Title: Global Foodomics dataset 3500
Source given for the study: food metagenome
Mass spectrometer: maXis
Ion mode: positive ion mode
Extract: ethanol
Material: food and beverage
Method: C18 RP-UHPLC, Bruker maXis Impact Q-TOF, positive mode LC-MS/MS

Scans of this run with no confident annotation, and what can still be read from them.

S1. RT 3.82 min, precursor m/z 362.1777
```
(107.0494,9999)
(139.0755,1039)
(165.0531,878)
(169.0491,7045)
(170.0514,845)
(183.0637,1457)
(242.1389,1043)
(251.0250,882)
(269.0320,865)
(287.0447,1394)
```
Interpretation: By mass alone: 139.0755 C8H11O2+, 107.0494 C7H7O+.

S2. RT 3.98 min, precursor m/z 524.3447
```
(70.0639,964)
(169.1335,6000) C9H17N2O+
(170.1390,1042)
(197.1277,9999) C10H17N2O2+
(198.1301,832)
(234.0210,715)
(310.2141,5351) C18H30O4+•
(311.2136,1443)
(381.2854,1246) C20H37N4O3+ (C6H9NO3 lost)
(409.2764,1686)
```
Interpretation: Tentatively CC(C)CC(NC(=O)C(N)C(C)C)C(=O)N1CCCC1C(=O)NC(C(=O)N1CCCC1C(=O)O)C(C)C or a related isomer (C26H45N5O6, [M+H]+). Confidence 0.52.
Candidates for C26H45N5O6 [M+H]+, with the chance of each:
  CC(C)CC(NC(=O)C(N)C(C)C)C(=O)N1CCCC1C(=O)NC(C(=O)N1CCCC1C(=O)O)C(C)C: 45%
  CCC(C)C(NC(=O)C(N)C(C)C)C(=O)N1CCCC1C(=O)NC(C(=O)N1CCCC1C(=O)O)C(C)C (in silico): 5%
  other: 50%

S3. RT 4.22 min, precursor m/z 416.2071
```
(107.0492,1545) C7H7O+
(121.0283,1704) C7H5O2+
(165.0544,9999) C9H9O3+
(166.0579,984)
(207.0651,7416) C11H11O4+
(211.0755,1340) C14H11O2+
(239.0704,873) C15H11O3+ (C8H19NO3 lost)
(251.0912,4277) C13H15O5+ (C10H15NO lost)
(357.1335,5068) C20H21O6+ (C3H9N lost)
(358.1371,994)
```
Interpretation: Tentative composition C23H30NO6+. Confidence 0.55.

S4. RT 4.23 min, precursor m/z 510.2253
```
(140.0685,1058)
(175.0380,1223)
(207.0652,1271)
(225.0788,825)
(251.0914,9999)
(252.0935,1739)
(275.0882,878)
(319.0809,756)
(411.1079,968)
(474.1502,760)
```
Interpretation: Formula candidates: C30H33NNaO5+ (score 0.10, explains 79%).

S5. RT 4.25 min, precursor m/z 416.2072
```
(107.0488,1684) C7H7O+
(121.0285,2376) C7H5O2+
(165.0542,9999) C9H9O3+
(166.0584,975)
(207.0648,8817) C11H11O4+
(208.0672,1396)
(211.0733,1643)
(251.0905,4314) C13H15O5+ (C10H15NO lost)
(357.1332,5014) C20H21O6+ (C3H9N lost)
(358.1368,1155)
```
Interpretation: Tentative composition C23H30NO6+. Confidence 0.55.

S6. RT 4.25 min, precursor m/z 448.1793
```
(107.0499,2383) C7H7O+
(131.0151,1416) C5H7O2S+
(210.0325,1333)
(251.0367,5844) C12H11O4S+ (C11H19NO2 lost)
(252.0391,985)
(281.0492,1559)
(283.0620,9999) C13H15O5S+ (C10H15NO lost)
(284.0694,1256)
(389.1060,8930) C20H21O6S+ (C3H9N lost)
(390.1083,2595)
```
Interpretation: Tentative composition C23H30NO6S+. Confidence 0.66.
Candidates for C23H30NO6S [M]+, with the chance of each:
  COc1cc(C=C(SCc2ccc(O)cc2)C(=O)OCC[N+](C)(C)C)cc(OC)c1O (in silico): 15%
  other: 85%

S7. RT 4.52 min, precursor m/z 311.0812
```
(92.0494,1661) C6H6N+ (piece *c1ccc(N)cc1)
(108.0444,2900) C6H6NO+
(154.0598,1065)
(156.0107,3571) C6H6NO2S+ (piece *S(=O)(=O)c1ccc(N)cc1)
(156.0765,9999) C6H10N3O2+ (piece *Nc1cc(OC)nc(OC)n1)
(157.0784,655)
(173.0588,777)
(218.0234,1000) C6H8N3O4S+ (piece *S(=O)(=O)Nc1cc(OC)nc(OC)n1)
(245.1022,952) C12H13N4O2+ (H2O2S lost)
(311.0808,2046) C12H15N4O4S+ (precursor)
```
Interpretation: Likely Sulfadimethoxine, COc1cc(NS(=O)(=O)c2ccc(N)cc2)nc(OC)n1 (C12H14N4O4S, [M+H]+). Confidence 0.79.
Candidates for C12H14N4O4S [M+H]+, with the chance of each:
  Sulfadimethoxine, COc1cc(NS(=O)(=O)c2ccc(N)cc2)nc(OC)n1: 79%
  sulphamoprine, COc1cc(OC)nc(NS(=O)(=O)c2ccc(N)cc2)n1: 9%
  Sulfadoxine, COc1ncnc(NS(=O)(=O)c2ccc(N)cc2)c1OC: 5%
  other: 7%

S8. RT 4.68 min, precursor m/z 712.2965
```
(177.0545,1333) C10H9O3+
(178.0577,310)
(207.0647,2661) C11H11O4+
(209.0802,1115) C11H13O4+
(221.0812,9999) C12H13O4+
(222.0840,1367)
(653.2235,489) C34H37O13+ (C3H9N lost)
(654.2285,506)
(712.2968,853) C37H46NO13+ (precursor)
```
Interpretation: Tentative composition C37H46NO13+. Confidence 0.59.

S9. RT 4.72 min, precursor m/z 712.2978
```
(107.0504,445)
(145.0287,435) C9H5O2+
(177.0580,704)
(207.0649,1393) C11H11O4+
(209.0813,909) C11H13O4+
(221.0815,9999) C12H13O4+
(222.0842,1339)
(644.0071,762)
(653.2215,1031) C34H37O13+ (C3H9N lost)
(712.3043,1695)
```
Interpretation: Tentative composition C37H46NO13+. Confidence 0.59.

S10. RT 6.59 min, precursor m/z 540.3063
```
(86.0958,442) C5H12N+
(104.1074,3486) C5H14NO+
(105.1111,371)
(146.9812,2091) C2H5NaO4P+
(335.2593,1027)
(481.2320,9999) C23H39NaO7P+ (C3H9N lost)
(482.2368,2844)
(483.2365,415)
(540.3066,1433) C26H48NNaO7P+ (precursor)
```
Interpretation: C26H48NNaO7P+; most likely C26H48NO7P as [M+Na]+. No structure assigned. Likely class: Glycerophospholipids. Confidence 0.97.

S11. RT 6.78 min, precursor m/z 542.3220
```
(86.0970,663) C5H12N+
(146.9814,9999) C2H5NaO4P+
(184.0735,337)
(337.2745,6274) C21H37O3+
(338.2782,1722)
(359.2553,572) C21H36NaO3+ (C5H14NO4P lost)
(483.2491,6738) C23H41NaO7P+ (C3H9N lost)
(484.2522,1688)
(485.2529,371)
(542.3218,2524) C26H50NNaO7P+ (precursor)
```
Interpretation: C26H50NNaO7P+; most likely C26H50NO7P as [M+Na]+. No structure assigned. Confidence 1.00.

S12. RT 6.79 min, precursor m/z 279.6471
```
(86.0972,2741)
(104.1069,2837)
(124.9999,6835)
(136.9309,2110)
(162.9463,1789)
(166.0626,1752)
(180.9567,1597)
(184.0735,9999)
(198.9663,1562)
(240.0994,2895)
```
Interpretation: Reads as inorganic or metal-containing ion. This scan alone may not settle the call. Confidence 0.78.

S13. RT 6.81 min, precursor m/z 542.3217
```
(86.0958,691) C5H12N+
(124.9993,514)
(146.9811,4880) C2H5NaO4P+
(184.0727,9999)
(337.2754,3110) C24H35N+•
(338.2704,637)
(359.2540,322)
(483.2501,3056)
(484.2489,669)
(542.3286,839)
```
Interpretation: Tentative composition C26H50NNaO7P+. Confidence 0.87.

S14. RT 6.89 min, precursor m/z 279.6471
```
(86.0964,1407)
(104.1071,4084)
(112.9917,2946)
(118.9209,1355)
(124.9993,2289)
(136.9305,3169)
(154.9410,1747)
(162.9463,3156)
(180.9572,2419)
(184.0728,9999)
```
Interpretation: Reads as inorganic or metal-containing ion. This scan alone may not settle the call. Confidence 0.78.

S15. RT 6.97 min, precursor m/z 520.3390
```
(86.0965,754) C5H12N+
(104.1068,2546) C5H14NO+
(146.9816,4467)
(184.0731,9999) C5H15NO4P+
(185.0763,685)
(313.2733,4204) C19H37O3+
(314.2770,798)
(459.2483,2427)
(518.3214,805)
(520.3408,1435) C26H51NO7P+ (precursor)
```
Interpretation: A weak lead: LPC 18:2, C26H50NO7P, [M+H]+. Confidence 0.54.

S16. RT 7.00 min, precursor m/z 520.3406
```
(86.0964,557) C5H12N+
(104.1075,2275) C5H14NO+
(124.9993,707) C2H6O4P+
(146.9814,1546)
(184.0730,9999) C5H15NO4P+
(185.0748,890)
(313.2747,1588) C19H37O3+
(459.2455,1001)
(502.3240,535)
(520.3416,1255) C26H51NO7P+ (precursor)
```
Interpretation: A weak lead: LPC 18:2, C26H50NO7P, [M+H]+. Confidence 0.54.

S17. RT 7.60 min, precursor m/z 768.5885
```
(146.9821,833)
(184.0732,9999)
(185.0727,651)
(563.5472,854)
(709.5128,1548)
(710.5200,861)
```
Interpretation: Neutral losses: C3H9N to 709.5128. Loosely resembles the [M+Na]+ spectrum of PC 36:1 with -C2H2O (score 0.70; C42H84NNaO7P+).

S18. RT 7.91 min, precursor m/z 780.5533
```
(86.0964,460) C5H12N+
(146.9807,2065)
(184.0733,9999) C5H15NO4P+
(391.3250,597)
(579.5507,454) C41H71O+
(602.5258,438) C35H73NO4P+ (C9H6O4 lost)
(605.5523,1389)
(606.5604,496)
(725.5130,428)
(780.5546,697) C44H79NO8P+ (precursor)
```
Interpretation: Probably PC 36:5, C44H78NO8P, as [M+H]+. This scan alone may not settle the call. Confidence 0.81.

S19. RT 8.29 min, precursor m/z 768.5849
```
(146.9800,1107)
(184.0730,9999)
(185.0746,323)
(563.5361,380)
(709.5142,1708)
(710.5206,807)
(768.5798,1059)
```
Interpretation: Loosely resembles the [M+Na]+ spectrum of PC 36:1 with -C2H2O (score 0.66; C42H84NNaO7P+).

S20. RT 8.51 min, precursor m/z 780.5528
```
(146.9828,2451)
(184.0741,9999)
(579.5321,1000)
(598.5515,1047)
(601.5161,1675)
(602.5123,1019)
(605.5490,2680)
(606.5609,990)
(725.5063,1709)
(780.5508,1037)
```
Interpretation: Composition C44H79NO8P+; not identified further.

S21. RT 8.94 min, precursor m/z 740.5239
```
(124.9998,324)
(184.0729,9999) C5H15NO4P+
(185.0736,418)
(304.2666,353)
(306.2747,346)
(313.2742,702) C19H37O3+
(599.5075,1583)
(600.5057,1012)
(603.5288,483)
(683.4938,334)
```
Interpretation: Composition C41H75NO8P+; not identified further. This scan alone may not settle the call. Confidence 0.97.

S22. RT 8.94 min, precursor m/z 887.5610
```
(283.0181,9999) C6H13NaO9P+
(341.3058,1943) C21H41O3+
(605.5502,1188) C39H73O4+
(627.5402,2019)
(629.5529,2607)
(630.5680,1291)
(631.5615,2510) C39H76NaO4+
(632.5693,1528)
(885.5360,1107)
(887.5574,2243) C45H85NaO13P+ (precursor)
```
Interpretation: C45H85NaO13P+; most likely C45H85O13P as [M+Na]+. No structure assigned. Likely class: Glycerophospholipids. Confidence 0.87.

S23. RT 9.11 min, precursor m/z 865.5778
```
(146.9808,3178)
(184.0730,2092) C9H12O4+•
(207.9991,2527)
(603.5317,3613) C39H71O4+
(605.5507,9999) C39H73O4+
(606.5558,4253)
(627.5331,2778)
(751.5197,3391)
(810.5999,8246)
(811.6031,2575)
```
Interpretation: C45H86O13P+; most likely C45H85O13P as [M+H]+. No structure assigned. This scan alone may not settle the call. Confidence 0.90.

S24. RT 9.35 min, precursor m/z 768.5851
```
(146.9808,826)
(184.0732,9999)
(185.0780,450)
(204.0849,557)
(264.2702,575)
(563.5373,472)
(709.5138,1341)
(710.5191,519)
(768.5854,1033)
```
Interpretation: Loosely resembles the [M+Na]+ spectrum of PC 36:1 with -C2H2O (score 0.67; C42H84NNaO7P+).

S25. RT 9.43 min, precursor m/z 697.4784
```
(155.0105,2058) C3H8O5P+
(184.0741,2549)
(263.2381,1915)
(337.2767,2132)
(597.4883,3408) C39H65O4+ (H5O4P lost)
(598.4864,2315)
(599.5016,9999) C39H67O4+ (H3PO4 lost)
(600.5080,4460) C39H68O4+•
(601.5167,1721) C39H69O4+ (HO4P lost)
(603.5363,2624)
```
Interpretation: C39H70O8P+; most likely C39H69O8P as [M+H]+. No structure assigned. This scan alone may not settle the call. Confidence 0.88.

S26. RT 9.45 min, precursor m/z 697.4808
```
(261.2216,1440) C18H29O+
(263.2393,2312)
(311.2935,1352) C20H39O2+
(337.2731,1864) C21H37O3+
(597.4887,4262) C39H65O4+ (H5O4P lost)
(598.4885,1509)
(599.5038,9999) C39H67O4+ (H3PO4 lost)
(600.5074,4375)
(601.5127,1771)
(603.5346,1499)
```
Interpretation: C39H70O8P+; most likely C39H69O8P as [M+H]+. No structure assigned. Likely class: Glycerophospholipids. Confidence 0.87.

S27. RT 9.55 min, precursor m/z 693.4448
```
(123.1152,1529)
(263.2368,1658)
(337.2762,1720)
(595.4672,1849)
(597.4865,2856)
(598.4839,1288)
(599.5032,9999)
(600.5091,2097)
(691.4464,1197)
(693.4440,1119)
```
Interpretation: Neutral losses: H3PO4 to 595.4672.

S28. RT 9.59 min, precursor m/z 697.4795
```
(95.0844,1148) C7H11+
(123.1171,1114) C9H15+
(155.0104,1191) C3H8O5P+
(263.2364,1343) C18H31O+
(337.2740,1881) C21H37O3+
(597.4845,1374) C39H65O4+ (H5O4P lost)
(599.5034,9999) C39H67O4+ (H3PO4 lost)
(600.5069,6347)
(601.5123,1428)
(603.5336,1174)
```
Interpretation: A weak lead: PA 36:4, C39H69O8P, [M+H]+. Confidence 0.51.

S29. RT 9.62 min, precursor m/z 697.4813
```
(95.0851,1273) C7H11+
(109.1006,1066) C8H13+
(263.2369,2095) C18H31O+
(337.2745,1279) C21H37O3+
(597.4873,1144) C39H65O4+ (H5O4P lost)
(599.5035,9999) C39H67O4+ (H3PO4 lost)
(600.5067,4228)
(601.5128,1573)
(603.5349,1039)
(694.4558,1190)
```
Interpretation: A weak lead: PA 36:4, C39H69O8P, [M+H]+. Confidence 0.51.

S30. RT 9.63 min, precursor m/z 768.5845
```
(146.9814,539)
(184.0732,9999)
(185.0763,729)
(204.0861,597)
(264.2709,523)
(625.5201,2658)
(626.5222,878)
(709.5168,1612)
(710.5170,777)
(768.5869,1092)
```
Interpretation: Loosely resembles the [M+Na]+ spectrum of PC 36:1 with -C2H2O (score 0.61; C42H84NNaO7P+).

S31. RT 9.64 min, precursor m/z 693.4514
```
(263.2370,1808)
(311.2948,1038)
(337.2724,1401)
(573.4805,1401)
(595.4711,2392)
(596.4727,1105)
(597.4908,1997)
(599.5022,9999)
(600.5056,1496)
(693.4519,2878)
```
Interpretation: Tentative composition C37H67NaO8P+.

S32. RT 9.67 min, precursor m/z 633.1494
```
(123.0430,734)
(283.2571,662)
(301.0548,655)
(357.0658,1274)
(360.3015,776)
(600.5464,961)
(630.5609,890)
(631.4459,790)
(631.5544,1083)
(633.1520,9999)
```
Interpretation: Reads as siloxane background ion. This scan alone may not settle the call. Confidence 0.93.

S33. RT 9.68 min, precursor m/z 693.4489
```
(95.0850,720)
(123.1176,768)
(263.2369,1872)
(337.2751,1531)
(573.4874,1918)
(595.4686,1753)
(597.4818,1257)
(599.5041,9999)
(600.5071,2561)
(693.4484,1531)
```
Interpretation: Tentative composition C37H67NaO8P+. Some main peaks are unassigned, so the spectrum may be mixed.

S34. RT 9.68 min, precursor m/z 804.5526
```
(86.0968,1339) C5H12N+
(146.9818,5971)
(184.0732,9999) C5H15NO4P+
(605.5480,1511) C39H73O4+ (C7H6NO4P lost)
(621.4849,1728)
(622.4882,1006)
(627.5314,2368) C41H71O4+ (C5H8NO4P lost)
(745.4763,1454) C43H70O8P+ (C3H9N lost)
(751.5233,2096) C43H76O8P+ (C3H3N lost)
(804.5509,2644) C46H79NO8P+ (precursor)
```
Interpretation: Probably PC 38:7, C46H78NO8P, as [M+H]+. Confidence 0.88.
